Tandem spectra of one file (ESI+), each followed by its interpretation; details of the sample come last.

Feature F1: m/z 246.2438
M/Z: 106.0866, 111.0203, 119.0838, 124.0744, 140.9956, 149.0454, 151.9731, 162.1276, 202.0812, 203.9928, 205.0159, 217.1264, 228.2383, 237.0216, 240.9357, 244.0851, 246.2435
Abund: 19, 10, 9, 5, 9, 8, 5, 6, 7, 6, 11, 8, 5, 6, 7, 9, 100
Ion formula C14H32NO2+; adduct and structure open. This scan alone may not settle the call. RT 3.9 min.

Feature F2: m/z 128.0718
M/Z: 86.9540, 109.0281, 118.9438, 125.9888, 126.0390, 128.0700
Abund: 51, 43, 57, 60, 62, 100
Ion formula probably C6H10NO2+. This scan alone may not settle the call. RT 0.9 min.

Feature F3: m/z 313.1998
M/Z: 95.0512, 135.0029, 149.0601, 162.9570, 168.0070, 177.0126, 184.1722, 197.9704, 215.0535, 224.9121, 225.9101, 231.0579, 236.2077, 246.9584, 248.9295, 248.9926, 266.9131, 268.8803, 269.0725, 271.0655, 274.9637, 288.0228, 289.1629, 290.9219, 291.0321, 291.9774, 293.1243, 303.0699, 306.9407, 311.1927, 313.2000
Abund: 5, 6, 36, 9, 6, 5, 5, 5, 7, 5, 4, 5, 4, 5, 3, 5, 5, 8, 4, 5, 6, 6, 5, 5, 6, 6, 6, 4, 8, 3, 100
Ion formula probably C17H29O5+. This scan alone may not settle the call. RT 4.0 min.

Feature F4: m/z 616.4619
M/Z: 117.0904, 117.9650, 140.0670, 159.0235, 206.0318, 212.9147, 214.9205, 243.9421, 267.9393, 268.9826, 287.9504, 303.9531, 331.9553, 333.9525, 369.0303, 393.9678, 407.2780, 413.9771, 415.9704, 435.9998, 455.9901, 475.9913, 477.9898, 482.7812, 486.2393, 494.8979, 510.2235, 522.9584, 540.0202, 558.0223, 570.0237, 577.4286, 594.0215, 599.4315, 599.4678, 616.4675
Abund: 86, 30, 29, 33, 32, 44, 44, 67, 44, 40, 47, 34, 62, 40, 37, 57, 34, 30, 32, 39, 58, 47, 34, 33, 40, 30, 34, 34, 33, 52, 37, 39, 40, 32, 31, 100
Ion formula C30H66NO11+; adduct and structure open. This scan alone may not settle the call. Some main peaks are unassigned, so the spectrum may be mixed. RT 4.9 min.

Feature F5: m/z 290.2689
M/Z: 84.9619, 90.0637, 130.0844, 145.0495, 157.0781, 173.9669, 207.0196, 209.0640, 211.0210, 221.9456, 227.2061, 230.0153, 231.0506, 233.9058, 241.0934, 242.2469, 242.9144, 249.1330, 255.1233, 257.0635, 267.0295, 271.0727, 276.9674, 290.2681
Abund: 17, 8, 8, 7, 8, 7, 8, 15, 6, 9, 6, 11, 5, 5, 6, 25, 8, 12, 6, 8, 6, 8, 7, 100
Ion formula probably C16H36NO3+. This scan alone may not settle the call. RT 4.7 min.

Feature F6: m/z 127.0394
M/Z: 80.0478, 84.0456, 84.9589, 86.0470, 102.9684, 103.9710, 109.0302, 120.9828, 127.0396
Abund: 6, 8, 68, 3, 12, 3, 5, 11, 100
Reads as inorganic or metal-containing ion. RT 1.2 min.

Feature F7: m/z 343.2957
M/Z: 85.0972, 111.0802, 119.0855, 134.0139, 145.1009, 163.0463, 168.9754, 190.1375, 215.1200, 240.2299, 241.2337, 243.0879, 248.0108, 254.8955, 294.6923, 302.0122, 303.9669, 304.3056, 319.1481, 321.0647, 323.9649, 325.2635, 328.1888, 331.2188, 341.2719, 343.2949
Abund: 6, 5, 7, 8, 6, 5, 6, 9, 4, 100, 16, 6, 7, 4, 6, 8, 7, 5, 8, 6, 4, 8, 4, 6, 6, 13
Ion formula C19H39N2O3+; adduct and structure open. RT 4.6 min.

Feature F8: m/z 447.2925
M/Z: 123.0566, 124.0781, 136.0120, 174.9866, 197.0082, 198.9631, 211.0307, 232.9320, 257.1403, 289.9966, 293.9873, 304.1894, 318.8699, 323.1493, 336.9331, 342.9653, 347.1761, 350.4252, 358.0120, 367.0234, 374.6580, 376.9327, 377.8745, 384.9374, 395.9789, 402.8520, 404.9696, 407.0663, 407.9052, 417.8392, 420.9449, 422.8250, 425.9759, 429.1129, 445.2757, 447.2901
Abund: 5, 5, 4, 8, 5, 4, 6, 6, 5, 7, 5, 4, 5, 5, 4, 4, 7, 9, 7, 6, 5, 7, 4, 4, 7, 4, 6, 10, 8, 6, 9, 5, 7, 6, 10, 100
Ion formula C21H44NaO8+; adduct and structure open. Another ion of the same compound would help confirm this. RT 3.9 min.

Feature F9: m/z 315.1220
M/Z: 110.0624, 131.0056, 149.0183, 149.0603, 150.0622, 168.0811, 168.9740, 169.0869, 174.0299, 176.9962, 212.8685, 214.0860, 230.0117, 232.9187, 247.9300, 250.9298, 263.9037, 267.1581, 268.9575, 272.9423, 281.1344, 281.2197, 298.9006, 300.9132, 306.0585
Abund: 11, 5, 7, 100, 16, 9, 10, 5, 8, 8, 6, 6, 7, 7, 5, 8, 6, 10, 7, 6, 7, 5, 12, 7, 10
C18H19O5+; most likely C18H18O5 as [M+H]+. No structure assigned. This scan alone may not settle the call. RT 2.9 min.
Structure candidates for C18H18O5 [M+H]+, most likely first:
Diethylene glycol dibenzoate, O=C(OCCOCCOC(=O)c1ccccc1)c1ccccc1 (0.19)
something else (0.81)

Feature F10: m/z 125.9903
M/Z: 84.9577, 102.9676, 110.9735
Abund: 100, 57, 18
Reads as inorganic or metal-containing ion. RT 2.5 min.

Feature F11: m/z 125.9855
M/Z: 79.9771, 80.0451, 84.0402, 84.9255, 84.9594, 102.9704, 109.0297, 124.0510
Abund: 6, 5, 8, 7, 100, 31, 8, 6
Probably not a sample metabolite as such: calcium adduct ion, CaC3H4NO2+. RT 2.3 min.

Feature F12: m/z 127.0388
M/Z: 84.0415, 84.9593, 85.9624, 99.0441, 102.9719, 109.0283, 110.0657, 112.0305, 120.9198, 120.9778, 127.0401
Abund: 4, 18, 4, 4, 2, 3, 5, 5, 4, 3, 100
Ion formula probably C6H7O3+. RT 0.6 min.

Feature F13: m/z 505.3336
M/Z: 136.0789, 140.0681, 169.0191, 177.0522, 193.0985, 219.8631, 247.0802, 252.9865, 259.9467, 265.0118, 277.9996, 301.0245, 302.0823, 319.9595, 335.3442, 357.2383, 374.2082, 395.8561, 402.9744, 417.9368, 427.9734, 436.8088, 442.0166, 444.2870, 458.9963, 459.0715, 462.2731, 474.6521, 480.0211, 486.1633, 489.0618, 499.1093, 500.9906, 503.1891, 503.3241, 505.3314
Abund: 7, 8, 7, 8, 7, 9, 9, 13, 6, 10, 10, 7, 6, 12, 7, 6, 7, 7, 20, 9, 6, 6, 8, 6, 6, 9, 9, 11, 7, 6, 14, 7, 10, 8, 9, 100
Ion formula probably C24H50NaO9+. Another ion of the same compound would help confirm this. RT 4.2 min.

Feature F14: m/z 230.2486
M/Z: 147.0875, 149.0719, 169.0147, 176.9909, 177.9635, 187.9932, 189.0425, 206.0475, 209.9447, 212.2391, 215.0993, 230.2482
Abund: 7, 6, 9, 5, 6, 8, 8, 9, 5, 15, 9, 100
Ion formula probably C14H32NO+. RT 4.6 min.

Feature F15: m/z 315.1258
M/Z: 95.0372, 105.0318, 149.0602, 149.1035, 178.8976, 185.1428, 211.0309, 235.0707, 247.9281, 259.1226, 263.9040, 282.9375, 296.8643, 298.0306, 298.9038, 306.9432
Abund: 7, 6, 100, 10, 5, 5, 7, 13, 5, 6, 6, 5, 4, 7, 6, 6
C18H19O5+; most likely C18H18O5 as [M+H]+. No structure assigned. This scan alone may not settle the call. RT 0.8 min.
Structure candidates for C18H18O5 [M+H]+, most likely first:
Diethylene glycol dibenzoate, O=C(OCCOCCOC(=O)c1ccccc1)c1ccccc1 (0.30)
something else (0.70)

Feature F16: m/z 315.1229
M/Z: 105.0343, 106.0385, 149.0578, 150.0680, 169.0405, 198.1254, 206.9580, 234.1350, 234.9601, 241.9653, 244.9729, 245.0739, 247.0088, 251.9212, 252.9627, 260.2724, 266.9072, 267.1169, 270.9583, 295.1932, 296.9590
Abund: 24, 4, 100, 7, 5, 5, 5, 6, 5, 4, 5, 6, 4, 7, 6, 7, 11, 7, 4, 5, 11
[M+H]+ of C18H18O5, probably Diethylene glycol dibenzoate, O=C(OCCOCCOC(=O)c1ccccc1)c1ccccc1. Some main peaks are unassigned, so the spectrum may be mixed. RT 2.1 min.

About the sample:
MS platform: impact
Sample: method: C18 reverse phase, ESI positive, Maxis Impact HD; run type: blank
Project: Malawi Legume Study
